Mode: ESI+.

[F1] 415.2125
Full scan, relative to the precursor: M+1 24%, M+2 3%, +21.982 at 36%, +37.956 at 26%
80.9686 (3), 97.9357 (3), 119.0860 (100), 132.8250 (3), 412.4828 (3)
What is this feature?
Tentative composition C24H31O6+. Estimated probability 0.51. tR 21.2 min. Energy setting: 25.
Chance of each structure for C24H32O7 [M+H-H2O]+: 34% Schizandrin, COc1cc2c(c(OC)c1OC)-c1c(cc(OC)c(OC)c1OC)CC(C)(O)C(C)C2; 66% not listed
Assigned peaks: 119.0860: C9H11+

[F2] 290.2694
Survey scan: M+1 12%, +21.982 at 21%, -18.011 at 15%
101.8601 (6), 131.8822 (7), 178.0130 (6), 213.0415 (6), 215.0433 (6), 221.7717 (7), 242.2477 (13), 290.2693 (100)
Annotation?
Tentative composition C16H36NO3+. A better scan would help confirm this. tR 21.2 min. Energy setting: 25.

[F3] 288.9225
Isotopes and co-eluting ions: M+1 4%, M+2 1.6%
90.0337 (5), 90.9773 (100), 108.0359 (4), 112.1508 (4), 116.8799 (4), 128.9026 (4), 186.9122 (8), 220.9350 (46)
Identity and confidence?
Reads as inorganic or metal-containing ion. Estimated probability 0.80. tR 21.2 min. Energy setting: 25.

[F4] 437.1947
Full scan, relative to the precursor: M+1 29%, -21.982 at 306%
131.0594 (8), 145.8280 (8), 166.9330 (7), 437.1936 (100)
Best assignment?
Tentative composition C24H30NaO6+. This ion alone may not settle the call. tR 21.2 min. Energy setting: 25.

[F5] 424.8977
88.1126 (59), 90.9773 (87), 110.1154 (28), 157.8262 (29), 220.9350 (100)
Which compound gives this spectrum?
Reads as inorganic or metal-containing ion. Estimated probability 0.65. The spectrum may be mixed. tR 21.2 min. Energy setting: 25.

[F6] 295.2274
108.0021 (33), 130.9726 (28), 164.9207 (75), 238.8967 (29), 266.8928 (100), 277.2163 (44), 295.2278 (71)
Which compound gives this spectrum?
Tentative composition C18H31O3+. A better scan would help confirm this. Some main peaks are unassigned, so the spectrum may be mixed. The spectrum may be mixed. tR 21.2 min. Energy setting: 25.

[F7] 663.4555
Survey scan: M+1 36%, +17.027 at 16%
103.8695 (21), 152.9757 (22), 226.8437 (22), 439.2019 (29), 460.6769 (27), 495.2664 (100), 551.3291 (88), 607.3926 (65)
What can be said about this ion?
[M+H]+ of C42H63O4P, probably Tris(2,4-di-tert-butylphenyl)phosphate, CC(C)(C)c1ccc(OP(=O)(Oc2ccc(C(C)(C)C)cc2C(C)(C)C)Oc2ccc(C(C)(C)C)cc2C(C)(C)C)c(C(C)(C)C)c1. tR 21.2 min. Energy setting: 25.

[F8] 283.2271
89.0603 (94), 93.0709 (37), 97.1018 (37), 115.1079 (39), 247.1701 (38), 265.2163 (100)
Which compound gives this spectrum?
Tentative composition C17H31O3+. The spectrum may be mixed. tR 21.2 min. Energy setting: 25.

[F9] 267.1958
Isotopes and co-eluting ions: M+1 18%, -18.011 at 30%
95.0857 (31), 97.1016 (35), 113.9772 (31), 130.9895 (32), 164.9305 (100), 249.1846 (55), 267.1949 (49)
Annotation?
Tentative composition C16H27O3+. A better scan would help confirm this. tR 21.2 min. Energy setting: 25.

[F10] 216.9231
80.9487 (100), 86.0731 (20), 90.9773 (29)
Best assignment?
Reads as salt cluster ion (C2H2O4ClNa4+). A better scan would help confirm this. Estimated probability 0.95. The spectrum may be mixed. tR 21.3 min. Energy setting: 25.

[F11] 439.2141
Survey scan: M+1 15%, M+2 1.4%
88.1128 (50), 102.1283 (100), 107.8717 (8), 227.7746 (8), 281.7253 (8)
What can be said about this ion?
Low-mass fragments fit 102.1283 C6H16N+, 88.1128 C5H14N+. tR 21.3 min. Energy setting: 25.

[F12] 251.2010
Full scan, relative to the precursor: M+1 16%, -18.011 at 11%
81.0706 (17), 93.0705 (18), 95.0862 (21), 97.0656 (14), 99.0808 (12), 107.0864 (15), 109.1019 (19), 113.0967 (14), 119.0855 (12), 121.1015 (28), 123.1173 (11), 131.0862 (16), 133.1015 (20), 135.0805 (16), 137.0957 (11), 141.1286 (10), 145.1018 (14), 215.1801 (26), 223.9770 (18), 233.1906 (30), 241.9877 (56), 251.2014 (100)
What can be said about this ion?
Composition C16H27O2+; not identified further. Estimated probability 0.91. tR 21.3 min. Energy setting: 25.
Assigned peaks: 81.0706: C6H9+; 93.0705: C7H9+; 95.0862: C7H11+; 97.0656: C6H9O+; 99.0808: C6H11O+; 107.0864: C8H11+; 109.1019: C8H13+; 113.0967: C7H13O+; 119.0855: C9H11+; 121.1015: C9H13+; 123.1173: C9H15+; 131.0862: C10H11+; 133.1015: C10H13+; 135.0805: C9H11O+; 141.1286: C9H17O+; 215.1801: C16H23+ (loss of 2 H2O); 233.1906: C16H25O+ (loss of H2O); 251.2014: precursor

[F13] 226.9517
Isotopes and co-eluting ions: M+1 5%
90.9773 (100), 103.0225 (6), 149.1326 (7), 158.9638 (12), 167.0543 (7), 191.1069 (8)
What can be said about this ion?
Reads as salt cluster ion (C3HO4F3Na3+). Estimated probability 0.97. tR 21.3 min. Energy setting: 25.

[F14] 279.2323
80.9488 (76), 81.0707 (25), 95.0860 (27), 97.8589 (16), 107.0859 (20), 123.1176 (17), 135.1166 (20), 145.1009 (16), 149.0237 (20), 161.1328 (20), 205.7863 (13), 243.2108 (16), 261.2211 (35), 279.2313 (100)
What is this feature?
Low-mass fragments fit 161.1328 C12H17+, 123.1176 C9H15+, 107.0859 C8H11+, 95.0860 C7H11+, 81.0707 C6H9+. The spectrum may be mixed. tR 21.3 min. Energy setting: 25.

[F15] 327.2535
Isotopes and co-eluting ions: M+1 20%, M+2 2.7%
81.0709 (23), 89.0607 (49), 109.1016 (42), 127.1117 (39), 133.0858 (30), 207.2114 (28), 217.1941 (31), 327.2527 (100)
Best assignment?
Tentative composition C19H35O4+. Estimated probability 0.63. tR 21.3 min. Energy setting: 25.
Assigned peaks: 81.0709: C6H9+; 109.1016: C8H13+; 127.1117: C8H15O+; 207.2114: C15H27+; 327.2527: precursor

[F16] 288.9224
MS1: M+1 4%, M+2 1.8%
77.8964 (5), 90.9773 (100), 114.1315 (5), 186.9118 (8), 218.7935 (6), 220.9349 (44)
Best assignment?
Reads as inorganic or metal-containing ion. Estimated probability 0.80. tR 21.3 min. Energy setting: 25.

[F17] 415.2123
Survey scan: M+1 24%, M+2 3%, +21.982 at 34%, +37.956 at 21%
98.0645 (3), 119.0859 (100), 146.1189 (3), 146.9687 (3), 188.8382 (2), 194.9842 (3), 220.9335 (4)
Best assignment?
Tentative composition C24H31O6+. A better scan would help confirm this. Estimated probability 0.84. tR 21.3 min. Energy setting: 25.
Chance of each structure: 24% Schizandrin, COc1cc2c(c(OC)c1OC)-c1c(cc(OC)c(OC)c1OC)CC(C)(O)C(C)C2 as [M+H-H2O]+; 3% CCc1ccc(C2OC3COC(c4ccc(CC)cc4)OC3C(C(O)CO)O2)cc1 as [M+H]+; 3% Dimethyldibenzylidene sorbitol, Cc1ccc(C2OC3COC(c4ccc(C)c(C)c4)OC3C(C(O)CO)O2)cc1C as [M+H]+; 70% not listed
Assigned peaks: 119.0859: C9H11+

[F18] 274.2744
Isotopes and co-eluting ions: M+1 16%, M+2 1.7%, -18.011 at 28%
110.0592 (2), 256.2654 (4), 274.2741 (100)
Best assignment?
Tentative composition C16H36NO2+. A better scan would help confirm this. Estimated probability 0.75. tR 21.3 min. Energy setting: 25.
Chance of each structure for C16H32O2 [M+NH4]+: 29% Palmitic acid, CCCCCCCCCCCCCCCC(=O)O; 71% not listed
Assigned peaks: 256.2654: C16H34NO+ (loss of H2O); 274.2741: precursor

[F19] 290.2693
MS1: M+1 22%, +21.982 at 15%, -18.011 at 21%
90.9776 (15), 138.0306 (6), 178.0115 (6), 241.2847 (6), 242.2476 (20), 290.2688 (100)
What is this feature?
Tentative composition C16H36NO3+. tR 21.3 min. Energy setting: 25.

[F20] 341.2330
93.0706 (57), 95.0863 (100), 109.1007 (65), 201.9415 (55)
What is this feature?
Tentative composition C19H33O5+. This spectrum alone may not be enough to confirm it. Estimated probability 0.63. The spectrum may be mixed. tR 21.3 min. Energy setting: 25.
Assigned peaks: 93.0706: C7H9+; 95.0863: C7H11+

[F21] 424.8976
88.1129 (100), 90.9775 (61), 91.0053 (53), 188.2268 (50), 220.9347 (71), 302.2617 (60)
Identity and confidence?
Reads as inorganic or metal-containing ion. A better scan would help confirm this. Estimated probability 0.78. The spectrum may be mixed. tR 21.3 min. Energy setting: 25.

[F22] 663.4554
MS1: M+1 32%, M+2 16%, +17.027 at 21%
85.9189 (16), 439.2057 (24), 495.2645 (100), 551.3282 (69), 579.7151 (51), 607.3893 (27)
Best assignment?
Composition C42H64O4P+; not identified further. A better scan would help confirm this. tR 21.4 min. Energy setting: 25.

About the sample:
Species: Homo sapiens
MS platform: Thermo Q Exactive Orbitrap
Sample: method: positive ion mode; extract: methanol-chloroform lipid extraction; material: renal cancer cells; strain: RCC4; genotype: STBD1 knockdown (shSTBD1); medium: DMEM with 10% fetal bovine serum
Study: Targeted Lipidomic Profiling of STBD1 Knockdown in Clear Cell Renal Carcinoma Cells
